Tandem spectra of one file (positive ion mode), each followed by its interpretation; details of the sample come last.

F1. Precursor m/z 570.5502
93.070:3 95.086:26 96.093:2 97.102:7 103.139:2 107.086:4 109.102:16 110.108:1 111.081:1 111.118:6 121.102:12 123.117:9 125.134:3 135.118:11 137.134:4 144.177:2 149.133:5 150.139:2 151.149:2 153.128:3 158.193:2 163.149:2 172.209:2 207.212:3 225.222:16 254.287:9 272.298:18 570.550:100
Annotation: Small ions: 163.149 C12H19+, 153.128 C10H17O+, 151.149 C11H19+, 149.133 C11H17+, 137.134 C10H17+, 135.118 C10H15+, 125.134 C9H17+, 123.117 C9H15+, 121.102 C9H13+, 111.118 C8H15+, 109.102 C8H13+, 107.086 C8H11+, 97.102 C7H13+, 95.086 C7H11+, 93.070 C7H9+. Elutes at 15.6 min.

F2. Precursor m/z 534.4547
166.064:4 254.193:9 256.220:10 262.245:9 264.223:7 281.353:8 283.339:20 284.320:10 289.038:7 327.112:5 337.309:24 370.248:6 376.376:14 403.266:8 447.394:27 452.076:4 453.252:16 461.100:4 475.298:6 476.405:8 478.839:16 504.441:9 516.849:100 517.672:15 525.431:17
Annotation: Tentative composition C33H60NO4+. Much of the strong signal is not assigned to this ion. Elutes at 15.6 min.

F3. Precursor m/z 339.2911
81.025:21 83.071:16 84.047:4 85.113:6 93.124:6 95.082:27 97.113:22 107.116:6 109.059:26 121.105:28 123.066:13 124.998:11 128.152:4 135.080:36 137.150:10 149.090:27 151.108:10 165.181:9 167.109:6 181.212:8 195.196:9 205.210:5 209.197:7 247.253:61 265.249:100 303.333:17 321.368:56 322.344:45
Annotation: The ion is C21H39O3+. A better scan would help confirm this. Much of the strong signal is not assigned to this ion. Elutes at 15.7 min.

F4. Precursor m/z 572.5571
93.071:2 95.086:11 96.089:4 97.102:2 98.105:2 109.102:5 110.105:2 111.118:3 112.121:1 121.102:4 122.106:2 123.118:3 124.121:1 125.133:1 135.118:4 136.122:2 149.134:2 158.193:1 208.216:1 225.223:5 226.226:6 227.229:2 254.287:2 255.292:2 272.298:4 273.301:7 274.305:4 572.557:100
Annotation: Small ions: 149.134 C11H17+, 135.118 C10H15+, 125.133 C9H17+, 123.118 C9H15+, 121.102 C9H13+, 111.118 C8H15+, 109.102 C8H13+, 95.086 C7H11+, 93.071 C7H9+. Elutes at 15.7 min.

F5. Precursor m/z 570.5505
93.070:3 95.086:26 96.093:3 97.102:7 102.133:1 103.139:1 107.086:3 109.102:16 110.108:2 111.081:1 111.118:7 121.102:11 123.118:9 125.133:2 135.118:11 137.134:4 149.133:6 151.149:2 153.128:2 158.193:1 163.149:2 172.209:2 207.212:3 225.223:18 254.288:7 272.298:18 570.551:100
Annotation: Small ions: 163.149 C12H19+, 153.128 C10H17O+, 151.149 C11H19+, 149.133 C11H17+, 137.134 C10H17+, 135.118 C10H15+, 125.133 C9H17+, 123.118 C9H15+, 121.102 C9H13+, 111.118 C8H15+, 109.102 C8H13+, 107.086 C8H11+, 97.102 C7H13+, 95.086 C7H11+, 93.070 C7H9+. Elutes at 15.8 min.

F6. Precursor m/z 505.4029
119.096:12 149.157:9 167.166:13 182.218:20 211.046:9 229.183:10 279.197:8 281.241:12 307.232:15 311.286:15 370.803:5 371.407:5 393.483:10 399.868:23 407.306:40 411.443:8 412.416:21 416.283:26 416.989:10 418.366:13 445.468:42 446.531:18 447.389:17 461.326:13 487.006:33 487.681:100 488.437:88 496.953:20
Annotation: Tentative composition C30H53N2O4+. A better scan would help confirm this. Much of the strong signal is not assigned to this ion. Elutes at 15.8 min.

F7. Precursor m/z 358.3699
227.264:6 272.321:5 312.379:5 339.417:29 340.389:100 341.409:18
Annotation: Tentative composition C22H48NO2+. Much of the strong signal is not assigned to this ion. Elutes at 15.8 min.

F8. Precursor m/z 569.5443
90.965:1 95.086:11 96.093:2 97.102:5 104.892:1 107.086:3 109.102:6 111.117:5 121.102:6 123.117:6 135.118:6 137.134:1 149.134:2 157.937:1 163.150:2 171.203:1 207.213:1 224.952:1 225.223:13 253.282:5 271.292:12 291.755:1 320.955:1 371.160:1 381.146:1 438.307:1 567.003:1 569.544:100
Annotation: Small ions: 149.134 C11H17+, 137.134 C10H17+, 135.118 C10H15+, 123.117 C9H15+, 121.102 C9H13+, 111.117 C8H15+, 109.102 C8H13+, 107.086 C8H11+, 97.102 C7H13+, 95.086 C7H11+. Elutes at 15.8 min.

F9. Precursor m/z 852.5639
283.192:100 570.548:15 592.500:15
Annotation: Tentatively the lipid PI 34:2 (C43H79O13P, [M+NH4]+). (p = 0.53). Elutes at 15.8 min.
Annotated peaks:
592.500 C37H69O3P+•
570.548 C35H72NO4+
283.192 C16H27O4+

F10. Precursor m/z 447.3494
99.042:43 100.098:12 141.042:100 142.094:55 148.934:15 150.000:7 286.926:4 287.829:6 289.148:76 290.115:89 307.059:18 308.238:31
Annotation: Tentative composition C28H47O4+. A better scan would help confirm this. Much of the strong signal is not assigned to this ion. Elutes at 15.8 min.

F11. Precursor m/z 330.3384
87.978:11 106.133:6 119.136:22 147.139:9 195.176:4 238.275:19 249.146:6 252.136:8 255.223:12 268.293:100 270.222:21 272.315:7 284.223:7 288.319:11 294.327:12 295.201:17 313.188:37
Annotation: The ion is C20H44NO2+. Much of the strong signal is not assigned to this ion. Elutes at 15.9 min.

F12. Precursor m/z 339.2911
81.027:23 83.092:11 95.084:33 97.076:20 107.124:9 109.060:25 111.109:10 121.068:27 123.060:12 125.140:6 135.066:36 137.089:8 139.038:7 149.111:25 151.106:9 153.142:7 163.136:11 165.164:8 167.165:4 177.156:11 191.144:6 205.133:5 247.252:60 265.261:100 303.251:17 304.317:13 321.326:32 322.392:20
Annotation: Tentative composition C21H39O3+. A better scan would help confirm this. Much of the strong signal is not assigned to this ion. Elutes at 15.9 min.

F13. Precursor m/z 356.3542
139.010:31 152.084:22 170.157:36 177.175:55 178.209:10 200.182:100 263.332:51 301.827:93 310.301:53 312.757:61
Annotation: Tentative composition C22H46NO2+. Much of the strong signal is not assigned to this ion. Elutes at 15.9 min.

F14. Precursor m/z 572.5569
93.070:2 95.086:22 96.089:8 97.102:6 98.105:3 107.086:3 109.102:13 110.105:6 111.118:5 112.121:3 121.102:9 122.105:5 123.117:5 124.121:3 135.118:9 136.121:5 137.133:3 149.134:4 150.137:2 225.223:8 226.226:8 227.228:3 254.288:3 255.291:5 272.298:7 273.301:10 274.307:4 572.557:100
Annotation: Small ions: 149.134 C11H17+, 137.133 C10H17+, 135.118 C10H15+, 123.117 C9H15+, 121.102 C9H13+, 111.118 C8H15+, 109.102 C8H13+, 97.102 C7H13+, 95.086 C7H11+, 93.070 C7H9+. Elutes at 15.9 min.

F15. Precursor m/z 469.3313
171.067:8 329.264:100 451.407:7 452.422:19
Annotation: Tentative composition C28H46NaO4+. Another ion of the same compound would help confirm this. Elutes at 15.9 min.

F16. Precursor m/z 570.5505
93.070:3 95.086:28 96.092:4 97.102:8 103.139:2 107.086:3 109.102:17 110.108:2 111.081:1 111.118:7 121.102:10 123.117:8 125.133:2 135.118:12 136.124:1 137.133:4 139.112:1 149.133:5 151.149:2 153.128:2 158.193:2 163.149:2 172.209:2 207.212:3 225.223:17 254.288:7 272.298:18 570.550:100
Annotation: Small ions: 163.149 C12H19+, 153.128 C10H17O+, 151.149 C11H19+, 149.133 C11H17+, 137.133 C10H17+, 135.118 C10H15+, 125.133 C9H17+, 123.117 C9H15+, 121.102 C9H13+, 111.118 C8H15+, 109.102 C8H13+, 107.086 C8H11+, 97.102 C7H13+, 95.086 C7H11+, 93.070 C7H9+. Elutes at 15.9 min.

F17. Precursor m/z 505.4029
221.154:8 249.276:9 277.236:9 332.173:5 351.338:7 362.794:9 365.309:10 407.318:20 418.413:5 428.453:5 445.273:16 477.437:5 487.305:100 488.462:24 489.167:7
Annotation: Tentative composition C30H53N2O4+. A better scan would help confirm this. Much of the strong signal is not assigned to this ion. Elutes at 15.9 min.

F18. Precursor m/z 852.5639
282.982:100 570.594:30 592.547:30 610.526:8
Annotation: Tentative composition C43H83NO13P+. A better scan would help confirm this. Elutes at 16.0 min.

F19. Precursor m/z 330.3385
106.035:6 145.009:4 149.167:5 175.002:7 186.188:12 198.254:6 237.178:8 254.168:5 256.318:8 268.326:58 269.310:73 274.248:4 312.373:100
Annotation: Likely formula C20H43NO2 ([M+H]+, ion C20H44NO2+). Much of the strong signal is not assigned to this ion. Elutes at 16.0 min.

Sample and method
Sample origin: Homo sapiens
Mass spectrometer: LTQ Orbitrap Velos
Study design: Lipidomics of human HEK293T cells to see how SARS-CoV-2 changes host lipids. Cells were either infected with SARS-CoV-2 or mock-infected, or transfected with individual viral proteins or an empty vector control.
Material: cells
Treatment: viral protein orf8 plasmid
Time: 48 h
Strain: HEK293T
Data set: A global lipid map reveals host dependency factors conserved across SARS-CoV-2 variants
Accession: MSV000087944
